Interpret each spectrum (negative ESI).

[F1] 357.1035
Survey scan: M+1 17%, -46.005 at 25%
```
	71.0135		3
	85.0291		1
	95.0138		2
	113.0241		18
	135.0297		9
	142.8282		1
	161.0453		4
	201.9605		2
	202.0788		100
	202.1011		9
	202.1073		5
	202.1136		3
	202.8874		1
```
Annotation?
Ion formula probably C12H21O12-. This spectrum alone may not be enough to confirm it. Much of the strong signal is not assigned to this ion. Observed at 2.3 min. Collision energy 25.

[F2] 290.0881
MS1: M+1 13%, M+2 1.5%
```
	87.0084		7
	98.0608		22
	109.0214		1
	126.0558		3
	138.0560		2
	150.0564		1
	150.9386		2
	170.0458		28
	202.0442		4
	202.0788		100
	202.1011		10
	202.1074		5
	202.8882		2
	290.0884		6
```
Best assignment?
The ion is C11H16NO8-. This ion alone may not settle the call. Much of the strong signal is not assigned to this ion. Observed at 2.8 min. Collision energy 25.

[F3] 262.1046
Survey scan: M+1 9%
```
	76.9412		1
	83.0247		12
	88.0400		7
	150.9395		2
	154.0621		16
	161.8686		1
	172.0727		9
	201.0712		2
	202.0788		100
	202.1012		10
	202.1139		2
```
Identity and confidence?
Formula: undetermined. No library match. Observed at 2.0 min. Collision energy 25.

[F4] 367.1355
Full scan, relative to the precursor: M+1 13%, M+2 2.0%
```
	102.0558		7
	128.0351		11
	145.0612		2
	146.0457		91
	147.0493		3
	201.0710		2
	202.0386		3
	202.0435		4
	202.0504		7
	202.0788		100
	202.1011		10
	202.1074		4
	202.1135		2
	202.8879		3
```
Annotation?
Formula: undetermined. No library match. Observed at 2.2 min. Collision energy 25.

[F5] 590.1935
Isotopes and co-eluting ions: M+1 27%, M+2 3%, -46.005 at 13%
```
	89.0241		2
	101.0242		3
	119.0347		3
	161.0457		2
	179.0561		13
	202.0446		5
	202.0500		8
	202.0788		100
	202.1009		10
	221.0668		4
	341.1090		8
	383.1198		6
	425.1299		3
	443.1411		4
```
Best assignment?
Ion formula probably C21H36NO18-. Estimated probability 0.51. Observed at 2.2 min. Collision energy 25.

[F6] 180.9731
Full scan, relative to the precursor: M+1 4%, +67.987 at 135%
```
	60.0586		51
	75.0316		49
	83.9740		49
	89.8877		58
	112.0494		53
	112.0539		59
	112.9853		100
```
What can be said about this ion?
Ion formula probably C3HF3NaO4-. This ion alone may not settle the call. Much of the strong signal is not assigned to this ion. Observed at 1.8 min. Collision energy 25.

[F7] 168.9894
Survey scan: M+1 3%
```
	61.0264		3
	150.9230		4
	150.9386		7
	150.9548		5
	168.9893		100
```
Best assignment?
Likely inorganic or metal-containing ion. Estimated probability 0.65. Observed at 1.9 min. Collision energy 25.

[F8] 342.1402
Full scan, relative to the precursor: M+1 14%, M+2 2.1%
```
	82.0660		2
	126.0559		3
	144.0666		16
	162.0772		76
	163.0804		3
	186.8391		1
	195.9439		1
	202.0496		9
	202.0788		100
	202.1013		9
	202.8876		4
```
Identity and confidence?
Mass differences fit C6H12O6 to 162.0772. Formula: undetermined. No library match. Observed at 2.1 min. Collision energy 25.

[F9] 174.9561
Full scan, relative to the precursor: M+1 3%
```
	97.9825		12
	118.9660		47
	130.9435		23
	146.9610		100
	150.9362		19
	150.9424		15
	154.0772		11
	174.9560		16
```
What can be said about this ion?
Likely inorganic or metal-containing ion. Estimated probability 0.80. Observed at 2.7 min. Collision energy 25.

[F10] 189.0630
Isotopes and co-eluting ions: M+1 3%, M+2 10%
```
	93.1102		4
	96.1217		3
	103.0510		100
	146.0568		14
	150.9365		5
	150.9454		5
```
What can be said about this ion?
Mass differences fit HNCO to 146.0568. Likely formula C5H10N4O4 ([M-H]-, ion C5H9N4O4-). Estimated probability 0.73. Observed at 2.5 min. Collision energy 25.

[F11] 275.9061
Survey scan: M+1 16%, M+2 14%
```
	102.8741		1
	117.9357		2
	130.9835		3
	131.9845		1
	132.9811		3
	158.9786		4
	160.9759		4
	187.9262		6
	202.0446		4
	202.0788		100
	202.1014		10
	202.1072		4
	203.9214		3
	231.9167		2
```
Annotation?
Likely inorganic or metal-containing ion. Estimated probability 0.80. Observed at 1.5 min. Collision energy 25.

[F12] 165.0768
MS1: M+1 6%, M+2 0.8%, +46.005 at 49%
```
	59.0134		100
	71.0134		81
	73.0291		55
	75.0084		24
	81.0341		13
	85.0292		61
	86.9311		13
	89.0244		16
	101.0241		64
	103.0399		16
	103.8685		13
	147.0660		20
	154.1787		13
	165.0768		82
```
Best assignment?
Mass differences fit H2O to 147.0660. Likely Fucitol, CC(O)C(O)C(O)C(O)CO (C6H14O5, [M-H]-). Likely class: Organooxygen compounds. Estimated probability 0.70. Observed at 2.4 min. Collision energy 25.
Structure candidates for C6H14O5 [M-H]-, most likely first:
Fucitol, CC(O)C(O)C(O)C(O)CO, p=0.70
other, p=0.30

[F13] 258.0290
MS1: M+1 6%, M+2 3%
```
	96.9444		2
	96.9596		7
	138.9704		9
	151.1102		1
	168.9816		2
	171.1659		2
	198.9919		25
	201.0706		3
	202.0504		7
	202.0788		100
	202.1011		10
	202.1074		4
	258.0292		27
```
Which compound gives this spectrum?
The ion is C6H12NO8S-. This scan alone may not settle the call. Much of the strong signal is not assigned to this ion. Observed at 2.0 min. Collision energy 25.

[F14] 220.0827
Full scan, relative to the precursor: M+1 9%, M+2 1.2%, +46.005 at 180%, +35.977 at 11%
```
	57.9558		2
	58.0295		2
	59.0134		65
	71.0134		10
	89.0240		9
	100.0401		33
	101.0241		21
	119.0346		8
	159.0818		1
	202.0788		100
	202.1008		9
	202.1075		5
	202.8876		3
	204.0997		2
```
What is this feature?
Peaks explained: 100.0401 C4H6NO2-, 59.0134 C2H3O2-. The ion is C8H14NO6-. Estimated probability 0.99. Observed at 2.2 min. Collision energy 25.

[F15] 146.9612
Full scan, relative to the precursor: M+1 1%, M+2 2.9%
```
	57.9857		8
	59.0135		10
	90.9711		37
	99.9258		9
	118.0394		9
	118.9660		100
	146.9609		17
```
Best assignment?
Mass differences fit CO to 118.9660. Formula: undetermined. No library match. Observed at 1.5 min. Collision energy 25.

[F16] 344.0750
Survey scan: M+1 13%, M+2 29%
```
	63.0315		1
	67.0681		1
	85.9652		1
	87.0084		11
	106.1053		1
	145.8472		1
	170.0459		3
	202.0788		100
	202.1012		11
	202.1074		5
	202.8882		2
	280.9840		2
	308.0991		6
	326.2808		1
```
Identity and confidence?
Ion formula probably C11H19ClNO9-. This ion alone may not settle the call. Much of the strong signal is not assigned to this ion. Observed at 3.0 min. Collision energy 25.

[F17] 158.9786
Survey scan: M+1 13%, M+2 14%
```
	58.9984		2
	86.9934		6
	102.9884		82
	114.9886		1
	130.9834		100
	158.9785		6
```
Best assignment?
Reads as magnesium adduct ion (MgC3H3O6-). Estimated probability 0.86. Observed at 1.5 min. Collision energy 25.

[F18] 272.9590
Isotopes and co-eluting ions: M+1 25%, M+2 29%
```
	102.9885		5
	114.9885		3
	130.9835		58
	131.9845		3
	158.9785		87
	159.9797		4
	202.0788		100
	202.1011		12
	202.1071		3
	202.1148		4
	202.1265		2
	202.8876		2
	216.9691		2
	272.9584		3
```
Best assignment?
Likely inorganic or metal-containing ion. This scan alone may not settle the call. Estimated probability 0.78. Observed at 1.6 min. Collision energy 25.

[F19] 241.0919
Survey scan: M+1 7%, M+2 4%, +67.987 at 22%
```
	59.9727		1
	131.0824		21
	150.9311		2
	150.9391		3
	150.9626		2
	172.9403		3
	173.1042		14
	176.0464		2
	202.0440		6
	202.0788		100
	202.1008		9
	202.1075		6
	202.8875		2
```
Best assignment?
The ion is C7H14N4NaO4-. This ion alone may not settle the call. Much of the strong signal is not assigned to this ion. Observed at 1.8 min. Collision energy 25.

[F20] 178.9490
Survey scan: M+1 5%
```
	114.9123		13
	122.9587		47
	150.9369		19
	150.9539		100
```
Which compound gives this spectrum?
Likely inorganic or metal-containing ion. Estimated probability 0.65. Observed at 1.6 min. Collision energy 25.

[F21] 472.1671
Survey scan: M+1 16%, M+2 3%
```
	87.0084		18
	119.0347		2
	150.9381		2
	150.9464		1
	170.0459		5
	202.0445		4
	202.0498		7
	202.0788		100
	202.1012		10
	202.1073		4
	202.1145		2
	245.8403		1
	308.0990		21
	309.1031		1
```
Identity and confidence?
Formula candidates: C20H31N3O6PS- (92% of fragment height). The first would be C20H32N3O6PS as [M-H]-. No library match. Observed at 2.8 min. Collision energy 25.

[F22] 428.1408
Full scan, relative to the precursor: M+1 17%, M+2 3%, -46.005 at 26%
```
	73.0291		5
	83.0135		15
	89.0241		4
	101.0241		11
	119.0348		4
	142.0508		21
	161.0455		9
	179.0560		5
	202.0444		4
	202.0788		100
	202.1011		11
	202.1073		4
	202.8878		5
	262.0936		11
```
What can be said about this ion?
Formula candidates: C16H30NO8S2- (90% of fragment height). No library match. Observed at 2.2 min. Collision energy 25.

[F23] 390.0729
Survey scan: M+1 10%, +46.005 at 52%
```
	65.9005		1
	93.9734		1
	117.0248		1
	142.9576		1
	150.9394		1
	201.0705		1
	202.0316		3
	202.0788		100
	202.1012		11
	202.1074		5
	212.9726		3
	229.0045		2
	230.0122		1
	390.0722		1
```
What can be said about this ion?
Formula: undetermined. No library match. Observed at 2.4 min. Collision energy 25.

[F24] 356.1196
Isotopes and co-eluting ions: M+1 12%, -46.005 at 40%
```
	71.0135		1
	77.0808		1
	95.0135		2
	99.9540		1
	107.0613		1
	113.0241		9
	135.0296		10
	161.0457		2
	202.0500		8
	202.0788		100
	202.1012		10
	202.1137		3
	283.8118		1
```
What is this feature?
Formula: undetermined. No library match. Observed at 2.3 min. Collision energy 25.

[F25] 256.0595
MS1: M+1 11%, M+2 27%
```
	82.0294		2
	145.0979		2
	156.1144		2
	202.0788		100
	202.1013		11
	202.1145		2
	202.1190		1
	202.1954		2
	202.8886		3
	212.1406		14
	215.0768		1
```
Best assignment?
The ion is C8H15ClNO6-. This ion alone may not settle the call. Much of the strong signal is not assigned to this ion. Observed at 2.1 min. Collision energy 25.

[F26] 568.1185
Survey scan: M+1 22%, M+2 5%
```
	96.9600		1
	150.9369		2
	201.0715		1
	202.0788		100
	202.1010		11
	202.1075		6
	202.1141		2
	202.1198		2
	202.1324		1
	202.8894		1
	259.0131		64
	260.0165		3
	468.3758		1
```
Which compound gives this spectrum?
Formula candidates: C30H22N3O7S- (90% of fragment height). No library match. Observed at 3.0 min. Collision energy 25.

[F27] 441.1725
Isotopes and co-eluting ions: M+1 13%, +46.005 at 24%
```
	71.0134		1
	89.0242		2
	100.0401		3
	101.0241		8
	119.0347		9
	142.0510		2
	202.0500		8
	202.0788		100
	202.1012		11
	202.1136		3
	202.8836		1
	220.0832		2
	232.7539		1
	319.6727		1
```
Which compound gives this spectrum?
The ion is C16H29N2O12-. This ion alone may not settle the call. Observed at 2.2 min. Collision energy 25.

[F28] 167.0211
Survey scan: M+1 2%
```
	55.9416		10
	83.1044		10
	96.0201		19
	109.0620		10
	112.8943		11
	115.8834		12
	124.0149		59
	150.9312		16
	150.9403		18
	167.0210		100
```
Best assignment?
Mass differences fit HNCO to 124.0149. Tentatively Uric acid, O=c1[nH]c(=O)c2[nH]c(O)nc2[nH]1 (C5H4N4O3, [M-H]-). Observed at 2.7 min. Collision energy 25.

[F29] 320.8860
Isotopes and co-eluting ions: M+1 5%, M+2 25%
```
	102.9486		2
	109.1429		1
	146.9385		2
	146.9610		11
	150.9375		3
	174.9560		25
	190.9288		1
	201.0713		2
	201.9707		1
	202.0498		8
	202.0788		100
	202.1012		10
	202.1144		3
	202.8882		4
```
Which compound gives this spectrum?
Likely inorganic or metal-containing ion. Estimated probability 0.80. Observed at 1.5 min. Collision energy 25.

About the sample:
Organism: Homo sapiens
Instrument: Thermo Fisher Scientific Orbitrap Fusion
Sample metadata: extract: methanol; clinical group: maternal vitamin D deficient (25-D <20 ng/mL); material: infant stool; chromatography: Reversed phase; Phenomenex Luna C18 (100 mm x 1 mm, 3-micron, 100 angstrom Pore); vitamin d status: Low; sample source: Infant Stool MS Ionization
Dataset: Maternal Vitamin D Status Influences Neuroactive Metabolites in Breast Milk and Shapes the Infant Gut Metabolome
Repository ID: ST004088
